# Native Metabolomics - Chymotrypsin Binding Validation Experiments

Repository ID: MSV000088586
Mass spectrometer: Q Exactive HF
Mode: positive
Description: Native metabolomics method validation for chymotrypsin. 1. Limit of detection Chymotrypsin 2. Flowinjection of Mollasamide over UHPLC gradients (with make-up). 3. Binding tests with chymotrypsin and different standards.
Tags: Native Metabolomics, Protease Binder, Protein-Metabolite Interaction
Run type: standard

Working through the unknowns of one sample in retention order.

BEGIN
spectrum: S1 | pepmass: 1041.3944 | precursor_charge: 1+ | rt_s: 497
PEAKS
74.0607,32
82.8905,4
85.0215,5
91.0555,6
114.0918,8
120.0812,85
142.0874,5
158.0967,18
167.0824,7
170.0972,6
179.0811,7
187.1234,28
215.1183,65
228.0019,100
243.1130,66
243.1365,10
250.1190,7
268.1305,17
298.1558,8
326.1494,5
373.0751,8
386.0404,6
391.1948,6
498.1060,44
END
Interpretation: Small ions: 170.0972 C12H12N+, 167.0824 C8H11N2O2+, 158.0967 C11H12N+, 120.0812 C8H10N+, 114.0918 C6H12NO+, 74.0607 C3H8NO+. Possible markers: 120.0812 (phenylalanine immonium).

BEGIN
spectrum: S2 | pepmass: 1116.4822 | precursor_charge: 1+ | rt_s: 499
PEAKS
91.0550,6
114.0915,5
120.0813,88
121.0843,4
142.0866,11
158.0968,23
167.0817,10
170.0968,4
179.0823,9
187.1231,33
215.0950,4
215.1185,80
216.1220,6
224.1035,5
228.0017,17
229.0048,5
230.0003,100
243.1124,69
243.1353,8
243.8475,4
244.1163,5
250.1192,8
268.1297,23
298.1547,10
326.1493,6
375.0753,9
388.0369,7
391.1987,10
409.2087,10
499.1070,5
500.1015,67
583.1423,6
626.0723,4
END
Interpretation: Small ions: 158.0968 C11H12N+, 142.0866 C7H12NO2+, 120.0813 C8H10N+, 114.0915 C6H12NO+, 91.0550 C7H7+. Possible markers: 120.0813 (phenylalanine immonium).

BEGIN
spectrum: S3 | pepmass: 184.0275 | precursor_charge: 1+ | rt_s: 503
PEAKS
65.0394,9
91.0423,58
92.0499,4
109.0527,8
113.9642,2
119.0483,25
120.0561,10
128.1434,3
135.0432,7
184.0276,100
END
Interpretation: Small ions: 120.0561 C6H6N3+, 92.0499 C6H6N+.

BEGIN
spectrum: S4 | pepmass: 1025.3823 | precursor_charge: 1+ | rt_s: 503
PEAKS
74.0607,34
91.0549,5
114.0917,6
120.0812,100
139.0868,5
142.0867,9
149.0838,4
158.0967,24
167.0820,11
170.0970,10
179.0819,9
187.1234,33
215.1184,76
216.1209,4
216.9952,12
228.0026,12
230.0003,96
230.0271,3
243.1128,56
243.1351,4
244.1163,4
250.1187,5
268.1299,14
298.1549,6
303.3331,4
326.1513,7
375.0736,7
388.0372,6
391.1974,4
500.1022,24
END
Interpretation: Small ions: 170.0970 C12H12N+, 167.0820 C8H11N2O2+, 158.0967 C11H12N+, 142.0867 C7H12NO2+, 120.0812 C8H10N+, 114.0917 C6H12NO+, 91.0549 C7H7+, 74.0607 C3H8NO+. Possible markers: 120.0812 (phenylalanine immonium).

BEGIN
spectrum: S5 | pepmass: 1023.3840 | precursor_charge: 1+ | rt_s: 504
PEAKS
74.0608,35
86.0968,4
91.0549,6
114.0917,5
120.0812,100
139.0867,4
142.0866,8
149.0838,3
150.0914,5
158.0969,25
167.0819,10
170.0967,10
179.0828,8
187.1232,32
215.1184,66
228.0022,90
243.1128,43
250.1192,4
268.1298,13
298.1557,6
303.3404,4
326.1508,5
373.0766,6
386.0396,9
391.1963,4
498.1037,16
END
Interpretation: Small ions: 170.0967 C12H12N+, 167.0819 C8H11N2O2+, 158.0969 C11H12N+, 142.0866 C7H12NO2+, 120.0812 C8H10N+, 114.0917 C6H12NO+, 91.0549 C7H7+, 74.0608 C3H8NO+. Possible markers: 120.0812 (phenylalanine immonium).

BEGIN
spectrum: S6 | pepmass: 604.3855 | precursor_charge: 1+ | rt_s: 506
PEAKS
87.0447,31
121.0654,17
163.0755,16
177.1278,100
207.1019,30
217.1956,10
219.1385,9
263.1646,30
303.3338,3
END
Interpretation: Likely Cc1cc(CCC(=O)OCCOCCOCCOC(=O)CCc2cc(C)c(O)c(C(C)(C)C)c2)cc(C(C)(C)C)c1O (C34H50O8, [M+NH4]+). Class: Benzene and substituted derivatives.
Assigned peaks: 263.1646 C16H23O3+ from *CCOC(=O)CCc1cc(C)c(O)c(C(C)(C)C)c1; 219.1385 C14H19O2+ from *C(=O)CCc1cc(C)c(O)c(C(C)(C)C)c1; 217.1956 C16H25+; 207.1019 C12H15O3+; 177.1278 C12H17O+ from *Cc1cc(C)c(O)c(C(C)(C)C)c1; 163.0755 C10H11O2+; 121.0654 C8H9O+; 87.0447 C4H7O2+
Chance of each structure for C34H50O8 [M+NH4]+: Cc1cc(CCC(=O)OCCOCCOCCOC(=O)CCc2cc(C)c(O)c(C(C)(C)C)c2)cc(C(C)(C)C)c1O, p=0.71; not listed, p=0.29

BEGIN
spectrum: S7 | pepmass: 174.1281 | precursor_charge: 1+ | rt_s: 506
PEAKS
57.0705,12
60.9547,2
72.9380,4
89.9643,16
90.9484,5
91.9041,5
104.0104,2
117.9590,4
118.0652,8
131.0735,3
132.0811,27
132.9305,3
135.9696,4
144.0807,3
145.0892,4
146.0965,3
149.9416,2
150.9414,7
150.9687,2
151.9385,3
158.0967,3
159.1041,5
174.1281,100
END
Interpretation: Likely 2,2,4-Trimethyl-1,2-dihydroquinoline, CC1=CC(C)(C)Nc2ccccc21 (C12H15N, [M+H]+).
Assigned peaks: 174.1281 C12H16N+ precursor; 159.1041 C11H13N+•; 158.0967 C11H12N+ (CH4 lost); 146.0965 C10H12N+ (C2H4 lost); 145.0892 C10H11N+•; 144.0807 C10H10N+ (C2H6 lost); 132.0811 C9H10N+ (C3H6 lost); 131.0735 C9H9N+•; 118.0652 C8H8N+ (C4H8 lost); 57.0705 C4H9+
Chance of each structure for C12H15N [M+H]+: 2,2,4-Trimethyl-1,2-dihydroquinoline, CC1=CC(C)(C)Nc2ccccc21, p=0.71; 3-tert-butyl-1H-indole, CC(C)(C)c1c[nH]c2ccccc12, p=0.06; 2-tert-butyl-3H-indole, CC(C)(C)C1=Nc2ccccc2C1, p=0.04; not listed, p=0.19

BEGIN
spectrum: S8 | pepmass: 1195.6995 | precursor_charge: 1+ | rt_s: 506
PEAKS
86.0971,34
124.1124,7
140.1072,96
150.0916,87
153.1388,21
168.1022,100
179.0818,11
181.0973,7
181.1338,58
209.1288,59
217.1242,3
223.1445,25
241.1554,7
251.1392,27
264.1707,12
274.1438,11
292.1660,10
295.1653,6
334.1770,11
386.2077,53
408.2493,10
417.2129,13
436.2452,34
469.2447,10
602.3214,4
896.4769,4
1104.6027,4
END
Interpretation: Small ions: 153.1388 C9H17N2+, 150.0916 C9H12NO+, 140.1072 C8H14NO+, 124.1124 C8H14N+, 86.0971 C5H12N+. Possible markers: 86.0971 (leucine or isoleucine immonium).
